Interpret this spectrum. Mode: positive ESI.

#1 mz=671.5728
671.5739: 1000 = C45H76NaO2+ precursor | 399.3632: 31 | 369.3505: 15 | 303.2296: 117 = C18H32NaO2+ | 147.1170: 13 = C11H15+ | 123.1173: 11 = C9H15+ | 107.0860: 10 = C8H11+ | 95.0860: 35 = C7H11+ | 91.9335: 36 | 81.0707: 18 = C6H9+
-> Ion C45H76NaO2+, likely [M+Na]+ of C45H76O2; structure open. Likely class: Steroids and steroid derivatives. Estimated probability 0.92. Retention time: 17.0 min.

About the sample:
Organism or sample type: Homo sapiens
Instrument: Q-Exactive
Preparation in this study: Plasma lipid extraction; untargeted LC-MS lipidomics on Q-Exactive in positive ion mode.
Method: positive mode LC-MS, Q-Exactive
Material: plasma
Clinical group: early-stage lung cancer
Study: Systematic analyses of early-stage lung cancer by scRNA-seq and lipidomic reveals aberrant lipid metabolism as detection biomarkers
